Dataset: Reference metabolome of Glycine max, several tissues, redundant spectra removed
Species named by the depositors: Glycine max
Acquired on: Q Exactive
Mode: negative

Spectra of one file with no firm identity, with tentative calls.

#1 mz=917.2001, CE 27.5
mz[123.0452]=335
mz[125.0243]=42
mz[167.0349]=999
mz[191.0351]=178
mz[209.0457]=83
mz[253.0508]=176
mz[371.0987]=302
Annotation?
Tentative composition C41H41O24-.
Peaks: 371.0987 C16H19O10-; 253.0508 C15H9O4-; 209.0457 C10H9O5-; 191.0351 C10H7O4-; 167.0349 C8H7O4-; 125.0243 C6H5O3-; 123.0452 C7H7O2-

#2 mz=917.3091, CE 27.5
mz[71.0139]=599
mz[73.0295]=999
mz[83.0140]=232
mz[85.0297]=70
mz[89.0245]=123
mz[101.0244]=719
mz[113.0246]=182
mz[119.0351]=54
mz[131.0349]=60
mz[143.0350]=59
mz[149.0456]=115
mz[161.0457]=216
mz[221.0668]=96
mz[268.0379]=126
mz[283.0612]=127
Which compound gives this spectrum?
Small ions: 149.0456 C5H9O5-, 143.0350 C6H7O4-, 131.0349 C5H7O4-, 119.0351 C4H7O4-, 113.0246 C5H5O3-, 101.0244 C4H5O3-, 89.0245 C3H5O3-, 85.0297 C4H5O2-, 83.0140 C4H3O2-, 73.0295 C3H5O2-, 71.0139 C3H3O2-. No confident formula. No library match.

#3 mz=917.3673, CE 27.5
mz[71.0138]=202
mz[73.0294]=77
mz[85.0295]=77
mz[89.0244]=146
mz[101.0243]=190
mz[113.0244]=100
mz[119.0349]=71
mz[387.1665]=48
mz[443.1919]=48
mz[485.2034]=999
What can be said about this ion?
Small ions: 119.0349 C4H7O4-, 113.0244 C5H5O3-, 101.0243 C4H5O3-, 89.0244 C3H5O3-, 85.0295 C4H5O2-, 73.0294 C3H5O2-, 71.0138 C3H3O2-. No confident formula. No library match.

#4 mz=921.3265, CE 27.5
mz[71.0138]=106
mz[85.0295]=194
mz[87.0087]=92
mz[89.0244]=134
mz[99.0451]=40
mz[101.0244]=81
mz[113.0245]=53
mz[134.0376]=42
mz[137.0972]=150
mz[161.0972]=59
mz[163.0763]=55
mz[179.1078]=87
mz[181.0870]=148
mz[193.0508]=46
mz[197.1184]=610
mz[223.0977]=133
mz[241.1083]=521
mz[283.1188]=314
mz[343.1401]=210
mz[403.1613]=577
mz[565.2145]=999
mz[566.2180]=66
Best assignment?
Small ions: 137.0972 C9H13O-, 113.0245 C5H5O3-, 101.0244 C4H5O3-, 89.0244 C3H5O3-, 87.0087 C3H3O3-, 85.0295 C4H5O2-, 71.0138 C3H3O2-. No confident formula. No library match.

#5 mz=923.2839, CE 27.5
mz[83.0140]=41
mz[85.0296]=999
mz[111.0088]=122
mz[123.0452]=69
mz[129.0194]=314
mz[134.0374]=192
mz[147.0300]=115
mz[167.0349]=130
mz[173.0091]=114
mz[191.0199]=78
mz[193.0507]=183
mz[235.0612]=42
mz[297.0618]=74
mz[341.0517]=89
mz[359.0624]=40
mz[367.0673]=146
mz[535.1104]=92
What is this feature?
Small ions: 173.0091 C6H5O6-, 129.0194 C5H5O4-, 123.0452 C7H7O2-, 111.0088 C5H3O3-, 85.0296 C4H5O2-. No confident formula. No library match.

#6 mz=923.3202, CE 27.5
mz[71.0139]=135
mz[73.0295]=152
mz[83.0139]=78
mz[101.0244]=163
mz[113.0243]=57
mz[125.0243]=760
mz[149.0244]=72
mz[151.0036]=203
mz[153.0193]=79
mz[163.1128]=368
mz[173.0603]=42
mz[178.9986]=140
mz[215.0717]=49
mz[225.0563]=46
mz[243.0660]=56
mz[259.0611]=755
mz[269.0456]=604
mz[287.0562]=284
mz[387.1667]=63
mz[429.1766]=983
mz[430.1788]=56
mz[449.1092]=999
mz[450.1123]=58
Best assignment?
Small ions: 163.1128 C11H15O-, 125.0243 C6H5O3-, 113.0243 C5H5O3-, 101.0244 C4H5O3-, 83.0139 C4H3O2-, 73.0295 C3H5O2-, 71.0139 C3H3O2-. No confident formula. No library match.

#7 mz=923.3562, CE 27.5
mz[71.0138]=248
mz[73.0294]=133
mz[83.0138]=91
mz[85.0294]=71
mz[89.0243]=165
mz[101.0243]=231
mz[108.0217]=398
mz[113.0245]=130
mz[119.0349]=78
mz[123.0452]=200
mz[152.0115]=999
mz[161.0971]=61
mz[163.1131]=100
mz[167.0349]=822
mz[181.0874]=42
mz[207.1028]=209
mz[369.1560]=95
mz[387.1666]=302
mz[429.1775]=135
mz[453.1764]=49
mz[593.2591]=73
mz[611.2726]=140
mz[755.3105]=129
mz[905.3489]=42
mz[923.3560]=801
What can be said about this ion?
Small ions: 163.1131 C11H15O-, 123.0452 C7H7O2-, 119.0349 C4H7O4-, 113.0245 C5H5O3-, 101.0243 C4H5O3-, 89.0243 C3H5O3-, 85.0294 C4H5O2-, 83.0138 C4H3O2-, 73.0294 C3H5O2-, 71.0138 C3H3O2-. No confident formula. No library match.

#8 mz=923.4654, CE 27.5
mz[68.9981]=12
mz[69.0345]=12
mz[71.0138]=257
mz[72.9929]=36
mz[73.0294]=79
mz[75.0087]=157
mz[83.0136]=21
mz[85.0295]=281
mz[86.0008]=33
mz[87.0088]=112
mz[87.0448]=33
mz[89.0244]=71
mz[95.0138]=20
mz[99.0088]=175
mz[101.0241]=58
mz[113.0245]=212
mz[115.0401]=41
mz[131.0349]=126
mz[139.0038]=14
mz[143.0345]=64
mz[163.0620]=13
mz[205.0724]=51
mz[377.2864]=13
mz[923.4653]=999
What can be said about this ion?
[M-H]- of C47H72O18; a weak lead is CC1OC(OC2C(OC3C(OC4CCC5(C)C(CCC6(C)C5CC=C5C7CC8(C)CC(OC8=O)C7(C)CCC56C)C4(C)CO)OC(C(=O)O)C(O)C3O)OCC(O)C2O)C(O)C(O)C1O or something close to it.
Structure candidates for C47H72O18 [M-H]-, most likely first: CC1OC(OC2C(OC3C(OC4CCC5(C)C(CCC6(C)C5CC=C5C7CC8(C)CC(OC8=O)C7(C)CCC56C)C4(C)CO)OC(C(=O)O)C(O)C3O)OCC(O)C2O)C(O)C(O)C1O 0.33; Picfeltarraenin IV, CC(C)C1=CC(=O)C(C)(C2C(O)CC3(C)C4CC=C5C(CCC(OC6OCC(O)C(OC7OC(CO)C(O)C(O)C7OC7OC(C)C(O)C(O)C7O)C6O)C5(C)C)C4(C)C(=O)CC23C)O1 0.07; not listed 0.60
Peaks: 923.4653 C47H71O18- precursor; 205.0724 C8H13O6-; 143.0345 C6H7O4-; 131.0349 C5H7O4-; 115.0401 C5H7O3-; 113.0245 C5H5O3-; 101.0241 C4H5O3-; 99.0088 C4H3O3-; 95.0138 C5H3O2-; 89.0244 C3H5O3-; 87.0448 C4H7O2-; 87.0088 C3H3O3-; 85.0295 C4H5O2-; 83.0136 C4H3O2-; 75.0087 C2H3O3-; 73.0294 C3H5O2-; 72.9929 C2HO3-; 71.0138 C3H3O2-; 69.0345 C4H5O-; 68.9981 C3HO2-

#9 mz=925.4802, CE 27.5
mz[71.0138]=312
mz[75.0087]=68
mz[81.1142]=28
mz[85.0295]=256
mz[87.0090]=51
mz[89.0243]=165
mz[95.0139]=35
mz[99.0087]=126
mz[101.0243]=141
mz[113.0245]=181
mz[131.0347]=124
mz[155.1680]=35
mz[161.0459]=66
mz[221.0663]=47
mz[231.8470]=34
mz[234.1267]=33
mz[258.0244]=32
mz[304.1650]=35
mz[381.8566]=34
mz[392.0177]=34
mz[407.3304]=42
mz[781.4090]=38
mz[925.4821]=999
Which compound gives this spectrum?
[M-H]- of C47H74O18; a weak lead is CC1(C)CCC2(C(=O)O)CCC3(C)C(=CCC4C5(C)CCC(OC6OC(C(=O)O)C(O)C(OC7OCC(O)C(O)C7O)C6OC6OC(CO)C(O)C(O)C6O)C(C)(C)C5CCC43C)C2C1 or something close to it.
Peaks: 925.4821 C47H73O18- precursor; 407.3304 C29H43O-; 234.1267 C14H18O3-•; 221.0663 C8H13O7-; 161.0459 C6H9O5-; 131.0347 C5H7O4-; 113.0245 C5H5O3-; 101.0243 C4H5O3-; 99.0087 C4H3O3-; 95.0139 C5H3O2-; 89.0243 C3H5O3-; 87.0090 C3H3O3-; 85.0295 C4H5O2-; 75.0087 C2H3O3-; 71.0138 C3H3O2-

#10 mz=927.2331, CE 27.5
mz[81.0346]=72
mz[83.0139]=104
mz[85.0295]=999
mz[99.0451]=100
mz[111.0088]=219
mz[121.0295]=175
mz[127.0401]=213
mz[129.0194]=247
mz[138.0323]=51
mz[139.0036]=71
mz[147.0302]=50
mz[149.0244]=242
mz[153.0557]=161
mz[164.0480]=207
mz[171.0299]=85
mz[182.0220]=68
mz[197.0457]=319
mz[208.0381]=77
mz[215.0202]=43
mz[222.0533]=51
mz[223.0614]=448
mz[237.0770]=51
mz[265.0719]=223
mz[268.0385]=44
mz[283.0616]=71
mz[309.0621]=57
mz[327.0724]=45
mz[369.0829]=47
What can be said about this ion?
Small ions: 171.0299 C7H7O5-, 153.0557 C8H9O3-, 129.0194 C5H5O4-, 127.0401 C6H7O3-, 111.0088 C5H3O3-, 99.0451 C5H7O2-, 85.0295 C4H5O2-, 83.0139 C4H3O2-, 81.0346 C5H5O-. No confident formula. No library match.

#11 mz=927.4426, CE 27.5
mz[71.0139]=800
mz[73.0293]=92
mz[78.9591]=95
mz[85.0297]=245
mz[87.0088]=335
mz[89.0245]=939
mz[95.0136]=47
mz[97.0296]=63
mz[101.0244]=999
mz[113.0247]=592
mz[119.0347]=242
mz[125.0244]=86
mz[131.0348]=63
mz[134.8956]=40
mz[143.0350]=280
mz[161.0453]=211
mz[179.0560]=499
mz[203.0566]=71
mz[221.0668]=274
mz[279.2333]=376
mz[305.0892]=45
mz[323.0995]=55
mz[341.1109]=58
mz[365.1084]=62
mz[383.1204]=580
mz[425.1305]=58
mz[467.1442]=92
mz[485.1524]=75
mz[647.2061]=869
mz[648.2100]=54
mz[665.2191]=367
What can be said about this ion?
C42H71O22-; most likely C42H72O22 as [M-H]-. No structure assigned.
Peaks: 467.1442 C36H19O-; 425.1305 C16H25O13-; 383.1204 C14H23O12-; 365.1084 C14H21O11-; 279.2333 C18H31O2-; 221.0668 C8H13O7-; 203.0566 C8H11O6-; 179.0560 C6H11O6-; 161.0453 C6H9O5-; 143.0350 C6H7O4-; 131.0348 C5H7O4-; 125.0244 C6H5O3-; 119.0347 C4H7O4-; 113.0247 C5H5O3-; 101.0244 C4H5O3-; 97.0296 C5H5O2-; 95.0136 C5H3O2-; 89.0245 C3H5O3-; 87.0088 C3H3O3-; 85.0297 C4H5O2-; 73.0293 C3H5O2-; 71.0139 C3H3O2-

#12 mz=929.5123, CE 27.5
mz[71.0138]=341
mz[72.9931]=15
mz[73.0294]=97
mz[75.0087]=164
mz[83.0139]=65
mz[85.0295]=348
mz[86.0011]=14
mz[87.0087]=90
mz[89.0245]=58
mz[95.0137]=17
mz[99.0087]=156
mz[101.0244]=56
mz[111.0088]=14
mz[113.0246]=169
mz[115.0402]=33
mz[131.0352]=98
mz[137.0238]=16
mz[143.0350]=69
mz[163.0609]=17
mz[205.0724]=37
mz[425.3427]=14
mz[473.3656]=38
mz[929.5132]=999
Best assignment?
C47H77O18-; most likely C47H78O18 as [M-H]-. No structure assigned.
Peaks: 929.5132 C47H77O18- precursor; 425.3427 C29H45O2-; 205.0724 C8H13O6-; 163.0609 C6H11O5-; 143.0350 C6H7O4-; 137.0238 C7H5O3-; 131.0352 C5H7O4-; 115.0402 C5H7O3-; 113.0246 C5H5O3-; 111.0088 C5H3O3-; 101.0244 C4H5O3-; 99.0087 C4H3O3-; 95.0137 C5H3O2-; 89.0245 C3H5O3-; 87.0087 C3H3O3-; 85.0295 C4H5O2-; 83.0139 C4H3O2-; 75.0087 C2H3O3-; 73.0294 C3H5O2-; 72.9931 C2HO3-; 71.0138 C3H3O2-

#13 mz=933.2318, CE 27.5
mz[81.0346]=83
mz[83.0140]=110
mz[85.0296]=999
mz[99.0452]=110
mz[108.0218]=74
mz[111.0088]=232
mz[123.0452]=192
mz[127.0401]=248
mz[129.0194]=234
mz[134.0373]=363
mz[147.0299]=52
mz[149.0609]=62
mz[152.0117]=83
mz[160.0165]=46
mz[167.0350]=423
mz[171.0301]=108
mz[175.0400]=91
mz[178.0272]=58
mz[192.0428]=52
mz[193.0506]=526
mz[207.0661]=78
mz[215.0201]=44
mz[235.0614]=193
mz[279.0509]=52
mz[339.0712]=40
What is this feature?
Tentative composition C42H45O24-.
Peaks: 339.0712 C15H15O9-; 279.0509 C13H11O7-; 235.0614 C12H11O5-; 215.0201 C8H7O7-; 207.0661 C11H11O4-; 193.0506 C10H9O4-; 175.0400 C10H7O3-; 171.0301 C7H7O5-; 167.0350 C8H7O4-; 149.0609 C9H9O2-; 147.0299 C5H7O5-; 134.0373 C8H6O2-•; 129.0194 C5H5O4-; 127.0401 C6H7O3-; 123.0452 C7H7O2-; 111.0088 C5H3O3-; 99.0452 C5H7O2-; 85.0296 C4H5O2-; 83.0140 C4H3O2-; 81.0346 C5H5O-

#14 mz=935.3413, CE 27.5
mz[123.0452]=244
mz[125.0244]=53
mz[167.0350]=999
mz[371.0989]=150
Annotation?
Small ions: 125.0244 C6H5O3-, 123.0452 C7H7O2-. No confident formula. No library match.

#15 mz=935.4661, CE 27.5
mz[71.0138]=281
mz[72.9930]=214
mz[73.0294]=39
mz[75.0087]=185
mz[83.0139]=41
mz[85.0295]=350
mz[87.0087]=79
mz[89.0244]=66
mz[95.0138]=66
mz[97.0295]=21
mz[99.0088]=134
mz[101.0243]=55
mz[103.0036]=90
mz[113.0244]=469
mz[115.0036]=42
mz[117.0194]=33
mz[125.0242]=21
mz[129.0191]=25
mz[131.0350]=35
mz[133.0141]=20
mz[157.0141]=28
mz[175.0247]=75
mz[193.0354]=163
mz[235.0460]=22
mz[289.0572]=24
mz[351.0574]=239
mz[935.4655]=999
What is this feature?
[M-H]- of C48H72O18; a weak lead is CC1=C(O)C(=O)CC(OC2CC(C)(C)CC3C4=CCC5C6(C)CCC(OC7OC(C(=O)O)C(O)C(O)C7OC7OC(C(=O)O)C(O)C(O)C7O)C(C)(CO)C6CCC5(C)C4(C)CCC23C)O1 or something close to it.
Structure candidates for C48H72O18 [M-H]-, most likely first: CC1=C(O)C(=O)CC(OC2CC(C)(C)CC3C4=CCC5C6(C)CCC(OC7OC(C(=O)O)C(O)C(O)C7OC7OC(C(=O)O)C(O)C(O)C7O)C(C)(CO)C6CCC5(C)C4(C)CCC23C)O1 0.65; not listed 0.35
Peaks: 935.4655 C48H71O18- precursor; 351.0574 C12H15O12-; 289.0572 C11H13O9-; 235.0460 C8H11O8-; 193.0354 C6H9O7-; 175.0247 C6H7O6-; 157.0141 C6H5O5-; 133.0141 C4H5O5-; 131.0350 C5H7O4-; 129.0191 C5H5O4-; 125.0242 C6H5O3-; 117.0194 C4H5O4-; 115.0036 C4H3O4-; 113.0244 C5H5O3-; 103.0036 C3H3O4-; 101.0243 C4H5O3-; 99.0088 C4H3O3-; 97.0295 C5H5O2-; 95.0138 C5H3O2-; 89.0244 C3H5O3-; 87.0087 C3H3O3-; 85.0295 C4H5O2-; 83.0139 C4H3O2-; 75.0087 C2H3O3-; 73.0294 C3H5O2-; 72.9930 C2HO3-; 71.0138 C3H3O2-

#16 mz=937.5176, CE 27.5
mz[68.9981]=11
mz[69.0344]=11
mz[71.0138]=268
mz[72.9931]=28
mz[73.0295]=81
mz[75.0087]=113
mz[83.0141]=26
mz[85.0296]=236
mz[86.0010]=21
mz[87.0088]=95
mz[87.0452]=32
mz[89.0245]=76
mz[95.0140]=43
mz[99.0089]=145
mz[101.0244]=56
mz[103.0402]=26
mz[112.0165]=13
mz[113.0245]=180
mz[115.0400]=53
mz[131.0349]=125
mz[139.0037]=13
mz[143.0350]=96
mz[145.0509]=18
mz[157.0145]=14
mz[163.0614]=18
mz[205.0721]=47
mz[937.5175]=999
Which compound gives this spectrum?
C49H77O17-; most likely C49H78O17 as [M-H]-. No structure assigned.
Peaks: 937.5175 C49H77O17- precursor; 205.0721 C8H13O6-; 163.0614 C6H11O5-; 157.0145 C6H5O5-; 145.0509 C6H9O4-; 143.0350 C6H7O4-; 131.0349 C5H7O4-; 115.0400 C5H7O3-; 113.0245 C5H5O3-; 103.0402 C4H7O3-; 101.0244 C4H5O3-; 99.0089 C4H3O3-; 95.0140 C5H3O2-; 89.0245 C3H5O3-; 87.0452 C4H7O2-; 87.0088 C3H3O3-; 85.0296 C4H5O2-; 83.0141 C4H3O2-; 75.0087 C2H3O3-; 73.0295 C3H5O2-; 72.9931 C2HO3-; 71.0138 C3H3O2-; 69.0344 C4H5O-; 68.9981 C3HO2-
